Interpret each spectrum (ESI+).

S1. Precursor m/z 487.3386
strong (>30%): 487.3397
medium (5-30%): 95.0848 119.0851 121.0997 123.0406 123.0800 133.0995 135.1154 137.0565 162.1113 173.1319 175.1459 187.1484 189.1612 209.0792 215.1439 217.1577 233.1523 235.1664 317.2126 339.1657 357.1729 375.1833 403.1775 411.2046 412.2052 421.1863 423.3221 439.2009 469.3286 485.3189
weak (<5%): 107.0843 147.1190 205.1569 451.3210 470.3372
Tentative composition C30H47O5+. Estimated probability 0.54. RT 6.4 min.
Peak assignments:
487.3397 C30H47O5+ precursor
469.3286 C30H45O4+ loss of H2O
451.3210 C30H43O3+ loss of 2 H2O
423.3221 C29H43O2+ loss of CH2O2 + H2O
317.2126 C20H29O3+ loss of C10H18O2
235.1664 C15H23O2+
233.1523 C15H21O2+
217.1577 C15H21O+
215.1439 C15H19O+
209.0792 C11H13O4+
205.1569 C14H21O+
189.1612 C14H21+
187.1484 C14H19+
175.1459 C13H19+
173.1319 C13H17+
135.1154 C10H15+
133.0995 C10H13+
123.0800 C8H11O+
121.0997 C9H13+
119.0851 C9H11+
107.0843 C8H11+
95.0848 C7H11+

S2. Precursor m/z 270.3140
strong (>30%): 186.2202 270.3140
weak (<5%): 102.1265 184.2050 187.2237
Ion formula C18H40N+; adduct and structure open. A better scan would help confirm this. Estimated probability 0.96. RT 6.7 min.
Peak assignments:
270.3140 C18H40N+ precursor
186.2202 C12H28N+ loss of C6H12
184.2050 C12H26N+ loss of C6H14
102.1265 C6H16N+ loss of C12H24

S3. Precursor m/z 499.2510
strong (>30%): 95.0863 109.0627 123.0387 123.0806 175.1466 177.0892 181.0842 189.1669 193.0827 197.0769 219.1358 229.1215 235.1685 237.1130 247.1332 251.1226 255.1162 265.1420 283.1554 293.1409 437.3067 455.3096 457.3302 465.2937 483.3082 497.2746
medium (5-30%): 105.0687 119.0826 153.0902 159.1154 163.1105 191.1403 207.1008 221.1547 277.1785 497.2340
Mass differences fit C12H20O10 to 175.1466. Fragments with one fitting formula: 95.0863 C7H11+. RT 6.2 min.

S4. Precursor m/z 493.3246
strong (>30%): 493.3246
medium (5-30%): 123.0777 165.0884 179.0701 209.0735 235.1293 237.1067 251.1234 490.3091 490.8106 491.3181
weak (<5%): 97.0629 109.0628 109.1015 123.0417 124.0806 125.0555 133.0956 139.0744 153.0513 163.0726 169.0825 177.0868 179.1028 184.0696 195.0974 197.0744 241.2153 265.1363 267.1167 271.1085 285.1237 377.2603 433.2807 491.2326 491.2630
Ion formula C30H46NaO4+; adduct and structure open. Another ion of the same compound would help confirm this. Estimated probability 0.96. RT 7.3 min.
Peak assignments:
251.1234 C12H20NaO4+
241.2153 C15H29O2+
237.1067 C11H18NaO4+
235.1293 C12H20NaO3+
195.0974 C9H16NaO3+
179.1028 C9H16NaO2+
179.0701 C10H11O3+
177.0868 C9H14NaO2+
169.0825 C7H14NaO3+
165.0884 C8H14NaO2+
163.0726 C8H12NaO2+
153.0513 C6H10NaO3+
139.0744 C8H11O2+
125.0555 C5H10NaO2+
123.0777 C6H12NaO+
123.0417 C5H8NaO2+
109.1015 C8H13+

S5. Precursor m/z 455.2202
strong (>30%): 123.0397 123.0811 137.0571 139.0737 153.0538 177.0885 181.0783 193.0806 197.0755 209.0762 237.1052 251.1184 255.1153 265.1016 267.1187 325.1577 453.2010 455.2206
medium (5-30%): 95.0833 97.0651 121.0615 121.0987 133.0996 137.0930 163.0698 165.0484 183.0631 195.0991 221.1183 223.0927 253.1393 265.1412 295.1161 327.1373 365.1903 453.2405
C21H36NaO9+; most likely C21H36O9 as [M+Na]+. No structure assigned. A better scan would help confirm this. Estimated probability 0.83. RT 8.1 min.
Peak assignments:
455.2206 C21H36NaO9+ precursor
365.1903 C18H30NaO6+ loss of C3H6O3
327.1373 C14H24NaO7+ loss of C7H12O2
325.1577 C15H26NaO6+ loss of C6H10O3
295.1161 C13H20NaO6+ loss of C8H16O3
267.1187 C12H20NaO5+ loss of C9H16O4
265.1016 C12H18NaO5+ loss of C9H18O4
253.1393 C12H22NaO4+
223.0927 C10H16NaO4+
221.1183 C13H17O3+
209.0762 C9H14NaO4+
153.0538 C8H9O3+
137.0930 C7H14NaO+
137.0571 C6H10NaO2+
123.0811 C8H11O+
123.0397 C5H8NaO2+
121.0615 C6H10NaO+
97.0651 C6H9O+

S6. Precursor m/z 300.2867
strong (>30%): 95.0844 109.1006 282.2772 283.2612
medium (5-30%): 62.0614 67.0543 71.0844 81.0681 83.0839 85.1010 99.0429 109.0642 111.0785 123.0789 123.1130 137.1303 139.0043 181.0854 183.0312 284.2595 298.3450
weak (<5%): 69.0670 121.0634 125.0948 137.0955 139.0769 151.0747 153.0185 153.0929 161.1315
[M+H]+ of C18H37NO2; probably Palmitoylethanolamide, CCCCCCCCCCCCCCCC(=O)NCCO or a near isomer. Estimated probability 0.71. RT 7.9 min.
Chance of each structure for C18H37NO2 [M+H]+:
71% Palmitoylethanolamide, CCCCCCCCCCCCCCCC(=O)NCCO
4% 2-aminoethyl hexadecanoate, CCCCCCCCCCCCCCCC(=O)OCCN
25% other
Peak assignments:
284.2595 C17H34NO2+ loss of CH4
283.2612 C18H35O2+ loss of NH3
282.2772 C18H36NO+ loss of H2O
161.1315 C12H17+ loss of C6H21NO2
137.1303 C10H17+ loss of C8H21NO2
137.0955 C9H13O+ loss of C9H25NO
125.0948 C8H13O+ loss of C10H25NO
123.0789 C8H11O+ loss of C10H27NO
111.0785 C7H11O+ loss of C11H27NO
109.1006 C8H13+ loss of C10H25NO2
109.0642 C7H9O+ loss of C11H29NO
99.0429 C5H7O2+
95.0844 C7H11+
85.1010 C6H13+
83.0839 C6H11+
81.0681 C6H9+
71.0844 C5H11+
67.0543 C5H7+
62.0614 C2H8NO+

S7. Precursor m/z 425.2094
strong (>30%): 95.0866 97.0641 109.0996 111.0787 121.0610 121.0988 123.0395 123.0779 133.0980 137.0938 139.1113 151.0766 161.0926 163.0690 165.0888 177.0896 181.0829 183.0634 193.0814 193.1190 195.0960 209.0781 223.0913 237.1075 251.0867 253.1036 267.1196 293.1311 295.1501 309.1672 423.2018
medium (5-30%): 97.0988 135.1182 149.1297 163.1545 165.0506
Fragments with one fitting formula: 163.1545 C6H19N4O+, 95.0866 C7H11+. RT 7.6 min.

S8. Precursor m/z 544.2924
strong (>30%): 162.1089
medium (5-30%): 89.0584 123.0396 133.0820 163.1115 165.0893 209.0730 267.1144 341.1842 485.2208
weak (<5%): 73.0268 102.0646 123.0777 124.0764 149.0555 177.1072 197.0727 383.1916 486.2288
Tentative composition C24H42N5O9+. This spectrum alone may not be enough to confirm it. Estimated probability 0.64. RT 6.0 min.
Peak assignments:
485.2208 C21H33N4O9+ loss of C3H9N
341.1842 C15H25N4O5+
149.0555 C4H9N2O4+
124.0764 C7H10NO+
123.0777 C3H11N2O3+
123.0396 C2H7N2O4+
102.0646 C3H8N3O+
89.0584 C4H9O2+

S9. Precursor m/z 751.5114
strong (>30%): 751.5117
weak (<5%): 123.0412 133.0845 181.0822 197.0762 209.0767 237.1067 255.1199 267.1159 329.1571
Tentative composition C37H76NaO13+. Another ion of the same compound would help confirm this. Estimated probability 0.63. RT 7.7 min.
Peak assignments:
751.5117 C37H76NaO13+ precursor
133.0845 C6H13O3+

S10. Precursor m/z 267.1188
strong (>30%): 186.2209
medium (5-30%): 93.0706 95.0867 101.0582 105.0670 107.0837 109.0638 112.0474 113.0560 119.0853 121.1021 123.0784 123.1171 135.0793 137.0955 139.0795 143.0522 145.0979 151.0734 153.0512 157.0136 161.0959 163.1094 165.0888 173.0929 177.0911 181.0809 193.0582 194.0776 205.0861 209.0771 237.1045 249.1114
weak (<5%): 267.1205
Tentative composition C12H20NaO5+. This spectrum alone may not be enough to confirm it. Some main peaks are unassigned, so the spectrum may be mixed. RT 6.7 min.

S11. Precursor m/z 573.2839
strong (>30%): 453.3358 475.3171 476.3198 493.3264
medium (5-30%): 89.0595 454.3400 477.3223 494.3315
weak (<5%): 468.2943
C30H46NaO7S+; most likely C30H46O7S as [M+Na]+. No structure assigned. A better scan would help confirm this. Estimated probability 0.84. RT 6.2 min.
Peak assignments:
493.3264 C30H46NaO4+ loss of SO3
475.3171 C30H44NaO3+ loss of H2O4S
453.3358 C28H46NaO3+ loss of C2O4S

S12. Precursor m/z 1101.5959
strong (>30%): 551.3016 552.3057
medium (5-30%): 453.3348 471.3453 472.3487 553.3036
Tentative composition C60H93O14S2+. Some main peaks are unassigned, so the spectrum may be mixed. RT 6.2 min.

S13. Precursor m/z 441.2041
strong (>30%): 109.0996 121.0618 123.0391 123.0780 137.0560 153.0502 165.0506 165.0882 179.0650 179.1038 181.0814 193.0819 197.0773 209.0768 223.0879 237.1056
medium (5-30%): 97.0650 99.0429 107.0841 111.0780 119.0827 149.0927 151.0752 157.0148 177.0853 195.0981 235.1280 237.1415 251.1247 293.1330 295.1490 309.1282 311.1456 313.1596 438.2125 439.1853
C20H34NaO9+; most likely C20H34O9 as [M+Na]+. No structure assigned. A better scan would help confirm this. Estimated probability 0.76. RT 8.0 min.
Peak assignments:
313.1596 C14H26NaO6+ loss of C6H8O3
309.1282 C14H22NaO6+ loss of C6H12O3
295.1490 C14H24NaO5+ loss of C6H10O4
293.1330 C14H22NaO5+ loss of C6H12O4
235.1280 C12H20NaO3+
209.0768 C9H14NaO4+
197.0773 C8H14NaO4+
195.0981 C9H16NaO3+
193.0819 C9H14NaO3+
181.0814 C8H14NaO3+
179.1038 C9H16NaO2+
165.0882 C8H14NaO2+
165.0506 C7H10NaO3+
153.0502 C6H10NaO3+
151.0752 C9H11O2+
149.0927 C8H14NaO+
137.0560 C6H10NaO2+
123.0780 C6H12NaO+
121.0618 C6H10NaO+
111.0780 C5H12NaO+
97.0650 C6H9O+

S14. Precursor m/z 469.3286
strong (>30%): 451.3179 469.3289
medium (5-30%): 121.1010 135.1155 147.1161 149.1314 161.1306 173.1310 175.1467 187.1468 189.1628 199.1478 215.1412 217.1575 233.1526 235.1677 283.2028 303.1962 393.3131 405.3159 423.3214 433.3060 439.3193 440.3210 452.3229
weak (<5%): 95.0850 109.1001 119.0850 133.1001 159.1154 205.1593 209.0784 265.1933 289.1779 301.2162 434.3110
Tentatively 3-oxoglycyrrhetinic acid, CC1(C(=O)O)CCC2(C)CCC3(C)C(=CC(=O)C4C5(C)CCC(=O)C(C)(C)C5CCC43C)C2C1 or a related isomer (C30H44O4, [M+H]+). Estimated probability 0.65. RT 6.4 min.
Chance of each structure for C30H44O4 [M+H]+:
22% 3-oxoglycyrrhetinic acid, CC1(C(=O)O)CCC2(C)CCC3(C)C(=CC(=O)C4C5(C)CCC(=O)C(C)(C)C5CCC43C)C2C1
78% other
Peak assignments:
469.3289 C30H45O4+ precursor
451.3179 C30H43O3+ loss of H2O
439.3193 C29H43O3+ loss of CH2O
433.3060 C30H41O2+ loss of 2 H2O
423.3214 C29H43O2+ loss of CH2O2
405.3159 C29H41O+ loss of CH2O2 + H2O
393.3131 C28H41O+ loss of C2H4O3
303.1962 C19H27O3+ loss of C11H18O
301.2162 C20H29O2+ loss of C10H16O2
289.1779 C18H25O3+ loss of C12H20O
283.2028 C20H27O+ loss of C10H18O3
265.1933 C20H25+
235.1677 C15H23O2+
233.1526 C15H21O2+
217.1575 C15H21O+
215.1412 C15H19O+
209.0784 C11H13O4+
205.1593 C14H21O+
199.1478 C15H19+
189.1628 C14H21+
187.1468 C14H19+
175.1467 C13H19+
173.1310 C13H17+
161.1306 C12H17+
159.1154 C12H15+
149.1314 C11H17+
147.1161 C11H15+
135.1155 C10H15+
133.1001 C10H13+
121.1010 C9H13+
119.0850 C9H11+
109.1001 C8H13+
95.0850 C7H11+

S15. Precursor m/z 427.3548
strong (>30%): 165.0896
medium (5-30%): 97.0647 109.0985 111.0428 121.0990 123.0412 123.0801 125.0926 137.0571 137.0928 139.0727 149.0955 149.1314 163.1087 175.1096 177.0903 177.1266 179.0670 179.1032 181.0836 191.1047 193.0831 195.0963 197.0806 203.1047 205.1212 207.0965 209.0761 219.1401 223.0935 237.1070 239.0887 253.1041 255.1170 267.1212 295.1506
Tentative composition C29H47O2+. Estimated probability 0.52. RT 8.7 min.
Peak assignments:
205.1212 C13H17O2+
203.1047 C13H15O2+
191.1047 C12H15O2+
177.1266 C12H17O+
177.0903 C11H13O2+
175.1096 C12H15O+
165.0896 C10H13O2+
149.1314 C11H17+
149.0955 C10H13O+
123.0801 C8H11O+
121.0990 C9H13+
111.0428 C6H7O2+
97.0647 C6H9O+

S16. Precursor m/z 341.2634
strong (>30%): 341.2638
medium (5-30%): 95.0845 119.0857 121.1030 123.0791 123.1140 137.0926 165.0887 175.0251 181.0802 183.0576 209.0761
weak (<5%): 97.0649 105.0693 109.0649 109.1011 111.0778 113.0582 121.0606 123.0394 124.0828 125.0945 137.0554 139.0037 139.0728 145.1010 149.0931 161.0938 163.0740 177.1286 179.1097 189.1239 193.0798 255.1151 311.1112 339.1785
Fragments with one fitting formula: 119.0857 C9H11+, 109.1011 C8H13+. RT 7.5 min.

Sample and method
Organism: Homo sapiens
MS platform: maXis
Preparation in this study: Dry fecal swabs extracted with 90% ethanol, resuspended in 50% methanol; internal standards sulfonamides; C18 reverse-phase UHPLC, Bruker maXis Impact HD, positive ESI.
Sample: method: C18 RP-UHPLC, positive ESI, Bruker maXis Impact HD; material: feces (swab extract); extract: 90% ethanol, resuspended in 50% methanol
Dataset: feeding study
Accession: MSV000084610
